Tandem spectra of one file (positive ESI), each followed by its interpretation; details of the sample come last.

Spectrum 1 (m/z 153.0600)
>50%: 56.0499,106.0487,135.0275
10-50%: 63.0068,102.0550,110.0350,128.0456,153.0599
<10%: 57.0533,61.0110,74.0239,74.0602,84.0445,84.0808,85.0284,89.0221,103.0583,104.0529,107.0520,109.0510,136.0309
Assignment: Ion formula C5H6N5O+; adduct and structure open. The selected precursor is its M+1 isotope peak. RT = 0.3 min

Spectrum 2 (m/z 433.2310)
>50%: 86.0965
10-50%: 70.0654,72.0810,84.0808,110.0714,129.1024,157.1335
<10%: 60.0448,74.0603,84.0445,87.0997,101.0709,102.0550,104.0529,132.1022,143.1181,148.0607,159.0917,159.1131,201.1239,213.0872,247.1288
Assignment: Best ion formula, uncertain: C18H33N4O8+. This ion alone may not settle the call. RT = 0.8 min.
Annotated peaks: 60.0448: C2H6NO+; 70.0654: C4H8N+; 72.0810: C4H10N+; 74.0603: C3H8NO+; 84.0445: C4H6NO+; 84.0808: C5H10N+; 86.0965: C5H12N+; 101.0709: C4H9N2O+; 102.0550: C4H8NO2+; 110.0714: C5H8N3+; 129.1024: C6H13N2O+; 132.1022: C6H14NO2+; 143.1181: C7H15N2O+; 148.0607: C5H10NO4+; 157.1335: C8H17N2O+; 159.0917: C10H11N2+; 159.1131: C7H15N2O2+; 201.1239: C9H17N2O3+; 213.0872: C9H13N2O4+; 247.1288: C10H19N2O5+ (loss of C8H14N2O3)

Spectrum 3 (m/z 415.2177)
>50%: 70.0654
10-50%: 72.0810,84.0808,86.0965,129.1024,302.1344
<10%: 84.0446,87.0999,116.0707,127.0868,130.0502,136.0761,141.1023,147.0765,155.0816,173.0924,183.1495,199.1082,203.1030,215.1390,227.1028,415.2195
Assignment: Best ion formula, uncertain: C18H31N4O7+. RT = 1.2 min.
Annotated peaks: 70.0654: C4H8N+; 72.0810: C4H10N+; 84.0446: C4H6NO+; 84.0808: C5H10N+; 86.0965: C5H12N+; 116.0707: C5H10NO2+; 127.0868: C6H11N2O+; 129.1024: C6H13N2O+; 130.0502: C5H8NO3+; 136.0761: C8H10NO+; 141.1023: C7H13N2O+; 147.0765: C5H11N2O3+; 155.0816: C7H11N2O2+; 173.0924: C7H13N2O3+; 183.1495: C10H19N2O+; 199.1082: C9H15N2O3+; 203.1030: C8H15N2O4+; 215.1390: C10H19N2O3+; 227.1028: C10H15N2O4+ (loss of C8H16N2O3); 302.1344: C12H20N3O6+ (loss of C6H11NO); 415.2195: C18H31N4O7+ precursor

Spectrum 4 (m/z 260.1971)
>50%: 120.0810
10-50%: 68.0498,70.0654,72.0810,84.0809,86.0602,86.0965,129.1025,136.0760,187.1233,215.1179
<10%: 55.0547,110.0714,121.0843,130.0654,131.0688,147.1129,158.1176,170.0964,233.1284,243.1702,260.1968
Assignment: C12H26N3O3+; most likely C12H25N3O3 as [M+H]+. No structure assigned. RT = 2.3 min.
Annotated peaks: 68.0498: C4H6N+ (loss of C8H20N2O3); 70.0654: C4H8N+ (loss of C8H18N2O3); 72.0810: C4H10N+ (loss of C8H16N2O3); 84.0809: C5H10N+ (loss of C7H16N2O3); 86.0602: C4H8NO+ (loss of C8H18N2O2); 86.0965: C5H12N+ (loss of C7H14N2O3); 110.0714: C5H8N3+ (loss of C7H18O3); 120.0810: C8H10N+ (loss of C4H16N2O3); 129.1025: C6H13N2O+ (loss of C6H13NO2); 136.0760: C8H10NO+ (loss of C4H16N2O2); 147.1129: C6H15N2O2+ (loss of C6H11NO); 158.1176: C8H16NO2+ (loss of C4H10N2O); 260.1968: C12H26N3O3+ precursor

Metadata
Species: Klebsiella sp
Instrument: Q Exactive
Preparation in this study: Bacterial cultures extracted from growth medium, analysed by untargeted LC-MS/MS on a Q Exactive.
This injection: time: 72 h; treatment: no bile acids (control); material: bacterial culture; strain: G001187865 | Klebsiella sp 4_1_44
Dataset: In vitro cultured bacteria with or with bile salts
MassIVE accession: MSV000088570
